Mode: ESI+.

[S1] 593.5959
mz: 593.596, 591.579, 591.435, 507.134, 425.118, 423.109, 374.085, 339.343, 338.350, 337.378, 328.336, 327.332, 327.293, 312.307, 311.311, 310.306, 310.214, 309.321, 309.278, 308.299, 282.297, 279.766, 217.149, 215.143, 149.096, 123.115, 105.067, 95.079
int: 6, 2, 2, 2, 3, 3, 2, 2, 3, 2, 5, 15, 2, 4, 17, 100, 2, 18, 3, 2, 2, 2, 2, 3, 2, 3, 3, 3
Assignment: Best ion formula, uncertain: C38H77N2O2+. A better scan would help confirm this. Some main peaks are unassigned, so the spectrum may be mixed. Observed at 571 s.

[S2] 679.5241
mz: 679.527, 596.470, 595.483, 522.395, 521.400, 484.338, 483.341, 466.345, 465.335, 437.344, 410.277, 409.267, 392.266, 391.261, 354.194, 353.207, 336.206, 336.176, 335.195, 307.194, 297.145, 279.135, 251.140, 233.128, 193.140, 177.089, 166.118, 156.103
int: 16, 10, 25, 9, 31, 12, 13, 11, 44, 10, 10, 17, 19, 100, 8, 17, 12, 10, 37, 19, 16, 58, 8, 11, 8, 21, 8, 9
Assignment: Small ions: 156.103 C8H14NO2+. Observed at 551 s.

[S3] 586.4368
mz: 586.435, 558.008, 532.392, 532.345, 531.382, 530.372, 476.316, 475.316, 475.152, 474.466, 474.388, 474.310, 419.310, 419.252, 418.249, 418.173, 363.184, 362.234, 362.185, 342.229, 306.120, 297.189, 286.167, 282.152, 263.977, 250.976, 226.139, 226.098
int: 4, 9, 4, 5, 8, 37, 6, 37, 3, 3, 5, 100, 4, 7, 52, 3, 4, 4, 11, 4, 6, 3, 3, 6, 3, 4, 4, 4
annotation: precursor, -, -, -, -, C32H53NO3P+, -, -, -, -, -, C28H45NO3P+, -, -, C24H37NO3P+, -, -, -, C20H29NO3P+, -, -, -, -, -, -, -, -, -
Assignment: C36H61NO3P+; most likely C36H60NO3P as [M+H]+. No structure assigned. Class: Benzene and substituted derivatives. Confidence 0.80. Observed at 587 s.
Chance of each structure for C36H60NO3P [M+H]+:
CCCCN(CCCC)P(=O)(Oc1ccc(C(C)(C)C)cc1C(C)(C)C)Oc1ccc(C(C)(C)C)cc1C(C)(C)C (in silico) 0.11
CC(C)(C)c1cc(C(C)(C)C)c(OP(N)(=O)Oc2c(C(C)(C)C)cc(C(C)(C)C)cc2C(C)(C)C)c(C(C)(C)C)c1 (in silico) 0.03
something else 0.86

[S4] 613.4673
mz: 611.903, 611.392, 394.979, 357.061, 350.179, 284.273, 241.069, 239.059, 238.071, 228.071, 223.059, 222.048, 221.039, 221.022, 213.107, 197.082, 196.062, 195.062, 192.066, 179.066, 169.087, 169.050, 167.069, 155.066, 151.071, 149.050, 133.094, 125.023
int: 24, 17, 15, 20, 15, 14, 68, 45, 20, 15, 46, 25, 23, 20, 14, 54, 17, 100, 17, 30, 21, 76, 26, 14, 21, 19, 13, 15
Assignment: Best ion formula, uncertain: C35H65O8+. Some main peaks are unassigned, so the spectrum may be mixed. Observed at 534 s.

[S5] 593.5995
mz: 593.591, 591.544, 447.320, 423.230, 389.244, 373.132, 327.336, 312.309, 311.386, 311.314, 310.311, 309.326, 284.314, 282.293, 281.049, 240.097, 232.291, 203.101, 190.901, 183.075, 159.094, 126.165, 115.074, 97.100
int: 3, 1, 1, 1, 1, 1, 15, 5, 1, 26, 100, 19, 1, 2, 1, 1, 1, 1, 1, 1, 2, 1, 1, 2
annotation: precursor, -, -, -, -, -, C20H43N2O+, -, -, -, C20H40NO+, C20H41N2+, -, -, -, -, -, -, -, -, -, -, -, -
Assignment: C38H77N2O2+; most likely C38H76N2O2 as [M+H]+. No structure assigned. A better scan would help confirm this. Confidence 0.71. Observed at 575 s.
Chance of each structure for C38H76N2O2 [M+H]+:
CCCCCCCCCCCCCCCCCC(=O)NCCNC(=O)CCCCCCCCCCCCCCCCC 0.31
CC(C)CCCCCCCCCCCCCCC(=O)NCCNC(=O)CCCCCCCCCCCCCCC(C)C 0.05
something else 0.64

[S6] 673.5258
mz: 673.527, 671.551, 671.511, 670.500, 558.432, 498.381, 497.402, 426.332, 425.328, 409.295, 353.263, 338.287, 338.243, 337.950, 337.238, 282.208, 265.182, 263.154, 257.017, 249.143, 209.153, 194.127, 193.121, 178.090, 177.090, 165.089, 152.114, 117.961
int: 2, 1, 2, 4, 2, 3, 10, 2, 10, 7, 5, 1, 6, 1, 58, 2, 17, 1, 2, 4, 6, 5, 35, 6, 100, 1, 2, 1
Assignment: Tentative formulas, best first: C37H74N2O6P+ 0.15. Observed at 581 s.

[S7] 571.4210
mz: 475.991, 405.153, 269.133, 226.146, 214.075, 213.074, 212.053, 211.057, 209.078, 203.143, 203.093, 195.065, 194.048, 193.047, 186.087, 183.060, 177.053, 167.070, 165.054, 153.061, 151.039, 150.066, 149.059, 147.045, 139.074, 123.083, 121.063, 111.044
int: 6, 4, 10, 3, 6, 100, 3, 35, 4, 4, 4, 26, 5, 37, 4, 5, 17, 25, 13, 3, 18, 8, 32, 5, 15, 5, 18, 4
annotation: -, -, -, -, -, C10H13O5+, -, -, -, -, C9H15O5+, C10H11O4+, -, -, -, -, C10H9O3+, C9H11O3+, C9H9O3+, -, C8H7O3+, -, C9H9O2+, C9H7O2+, C8H11O2+, -, C8H9O+, -
Assignment: Best ion formula, uncertain: C32H59O8+. Confidence 0.53. Observed at 524 s.

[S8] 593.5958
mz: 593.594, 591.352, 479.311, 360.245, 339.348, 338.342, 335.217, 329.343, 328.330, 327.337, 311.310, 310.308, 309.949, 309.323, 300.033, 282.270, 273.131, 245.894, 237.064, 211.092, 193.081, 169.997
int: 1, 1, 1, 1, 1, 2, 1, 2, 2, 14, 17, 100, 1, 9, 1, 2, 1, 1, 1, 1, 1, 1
annotation: precursor, -, -, -, -, -, -, -, -, C20H43N2O+, -, C20H40NO+, -, -, -, -, -, -, -, -, -, -
Assignment: Likely CCCCCCCCCCCCCCCCCC(=O)NCCNC(=O)CCCCCCCCCCCCCCCCC or a close isomer (C38H76N2O2, [M+H]+). Confidence 0.74. Observed at 575 s.
Chance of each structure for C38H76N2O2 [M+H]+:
CCCCCCCCCCCCCCCCCC(=O)NCCNC(=O)CCCCCCCCCCCCCCCCC 0.74
something else 0.26

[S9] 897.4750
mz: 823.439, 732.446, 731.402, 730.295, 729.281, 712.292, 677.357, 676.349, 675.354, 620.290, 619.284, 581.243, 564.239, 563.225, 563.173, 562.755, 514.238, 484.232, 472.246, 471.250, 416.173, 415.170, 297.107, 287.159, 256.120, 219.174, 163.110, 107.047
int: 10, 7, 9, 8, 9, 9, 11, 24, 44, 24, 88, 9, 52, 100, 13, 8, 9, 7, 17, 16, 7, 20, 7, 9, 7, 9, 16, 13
annotation: C50H63O10+, -, C40H59O12+, -, -, -, -, -, C40H51O9+, -, -, C32H37O10+, -, C32H35O9+, -, -, -, -, -, C31H35O4+, -, C30H23O2+, -, -, -, C15H23O+, -, -
Assignment: Best ion formula, uncertain: C53H69O12+. Confidence 0.57. Observed at 586 s.
Chance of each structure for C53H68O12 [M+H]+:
CC(C)(C)c1cc(CCC(=O)OCC(COC(=O)CCc2ccc(O)cc2)(COC(=O)CCc2ccc(O)cc2)COC(=O)CCc2cc(C(C)(C)C)c(O)c(C(C)(C)C)c2)ccc1O (in silico) 0.14
something else 0.86

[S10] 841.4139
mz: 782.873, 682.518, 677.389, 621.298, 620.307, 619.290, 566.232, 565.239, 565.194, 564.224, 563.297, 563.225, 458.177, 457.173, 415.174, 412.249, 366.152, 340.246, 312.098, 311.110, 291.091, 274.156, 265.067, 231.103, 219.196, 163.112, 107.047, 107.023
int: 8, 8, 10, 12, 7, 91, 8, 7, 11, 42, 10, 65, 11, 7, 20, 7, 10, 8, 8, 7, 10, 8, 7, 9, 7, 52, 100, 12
annotation: -, -, -, -, -, C36H43O9+, -, C32H37O9+, -, -, C34H43O7+, C32H35O9+, -, C21H29O11+, C23H27O7+, -, -, -, -, C15H19O7+, C8H19O11+, -, -, C14H15O3+, C12H27O3+, C11H15O+, -, -
Assignment: Best ion formula, uncertain: C49H61O12+. A better scan would help confirm this. Confidence 0.89. Observed at 586 s.

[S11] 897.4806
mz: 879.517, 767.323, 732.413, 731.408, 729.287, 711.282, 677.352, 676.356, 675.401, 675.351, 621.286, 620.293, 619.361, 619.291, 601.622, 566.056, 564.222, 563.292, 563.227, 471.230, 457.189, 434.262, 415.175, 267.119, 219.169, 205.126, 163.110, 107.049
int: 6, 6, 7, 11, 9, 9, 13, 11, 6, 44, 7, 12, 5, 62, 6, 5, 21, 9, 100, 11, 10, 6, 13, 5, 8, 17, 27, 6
annotation: -, -, -, C51H55O4+, C41H45O12+, C41H43O11+, -, -, C45H55O5+, C40H51O9+, -, -, C38H51O7+, C36H43O9+, -, -, -, -, C32H35O9+, C34H31O2+, C25H29O8+, -, C23H27O7+, C21H15+, -, -, -, C7H7O+
Assignment: Best ion formula, uncertain: C53H69O12+. Confidence 0.57. Observed at 587 s.
Chance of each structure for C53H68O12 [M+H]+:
CC(C)(C)c1cc(CCC(=O)OCC(COC(=O)CCc2ccc(O)cc2)(COC(=O)CCc2ccc(O)cc2)COC(=O)CCc2cc(C(C)(C)C)c(O)c(C(C)(C)C)c2)ccc1O (in silico) 0.14
something else 0.86

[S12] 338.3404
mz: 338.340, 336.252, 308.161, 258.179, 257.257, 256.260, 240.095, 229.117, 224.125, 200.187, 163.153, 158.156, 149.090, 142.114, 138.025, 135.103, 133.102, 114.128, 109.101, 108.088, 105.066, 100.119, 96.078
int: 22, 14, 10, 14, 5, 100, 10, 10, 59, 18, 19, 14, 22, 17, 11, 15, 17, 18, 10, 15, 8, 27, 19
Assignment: The ion is C22H44NO+. A better scan would help confirm this. Some main peaks are unassigned, so the spectrum may be mixed. Observed at 540 s.

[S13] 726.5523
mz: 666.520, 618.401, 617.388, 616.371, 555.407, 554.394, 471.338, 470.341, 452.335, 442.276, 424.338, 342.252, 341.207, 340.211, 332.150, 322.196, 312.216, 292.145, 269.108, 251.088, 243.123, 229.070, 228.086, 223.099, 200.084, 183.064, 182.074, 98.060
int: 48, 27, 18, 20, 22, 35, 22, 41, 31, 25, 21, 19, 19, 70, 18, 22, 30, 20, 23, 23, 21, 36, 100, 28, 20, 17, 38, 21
annotation: -, -, -, -, -, -, -, -, C26H46NO5+, C23H40NO7+, C25H46NO4+, -, -, C18H30NO5+, C18H22NO5+, -, C17H30NO4+, -, -, -, C12H19O5+, C10H13O6+, C10H14NO5+, -, -, C9H11O4+, -, C5H8NO+
Assignment: Best ion formula, uncertain: C41H76NO9+. A better scan would help confirm this. Confidence 0.67. Observed at 558 s.

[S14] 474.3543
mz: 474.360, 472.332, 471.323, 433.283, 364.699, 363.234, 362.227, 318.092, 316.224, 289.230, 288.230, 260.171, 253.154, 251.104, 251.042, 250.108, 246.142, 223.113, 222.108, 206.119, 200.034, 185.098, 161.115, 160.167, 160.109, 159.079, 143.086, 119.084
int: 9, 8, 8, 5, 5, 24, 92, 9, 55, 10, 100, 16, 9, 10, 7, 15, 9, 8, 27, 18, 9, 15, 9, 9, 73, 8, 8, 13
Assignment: Best ion formula, uncertain: C29H48NO4+. A better scan would help confirm this. Some main peaks are unassigned, so the spectrum may be mixed. Observed at 533 s.

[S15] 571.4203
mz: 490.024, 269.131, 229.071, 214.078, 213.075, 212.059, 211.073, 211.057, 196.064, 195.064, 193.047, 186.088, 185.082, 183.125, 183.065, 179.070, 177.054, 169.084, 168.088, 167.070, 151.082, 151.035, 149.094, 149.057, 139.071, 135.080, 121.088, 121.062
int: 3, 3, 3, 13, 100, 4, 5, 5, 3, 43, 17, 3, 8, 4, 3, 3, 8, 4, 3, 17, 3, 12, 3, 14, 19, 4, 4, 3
annotation: -, -, -, -, C10H13O5+, -, -, -, -, C10H11O4+, -, -, C9H13O4+, -, -, -, C10H9O3+, -, -, C9H11O3+, -, -, -, -, -, -, -, -
Assignment: Best ion formula, uncertain: C32H59O8+. Confidence 0.53. Observed at 523 s.

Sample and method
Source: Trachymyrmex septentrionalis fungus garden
MS platform: maXis
Study design: Fungus garden extracts from Trachymyrmex septentrionalis ant colonies were profiled by LC-MS/MS to test an ion identity networking workflow. The design is observational across colonies, with methanol blanks and a standard mix.
Latitude and longitude as deposited: 34.92 N, 79.35 W
Method: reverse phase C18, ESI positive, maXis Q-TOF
Extract: dichloromethane-methanol 2:1
Material: fungus garden
Study: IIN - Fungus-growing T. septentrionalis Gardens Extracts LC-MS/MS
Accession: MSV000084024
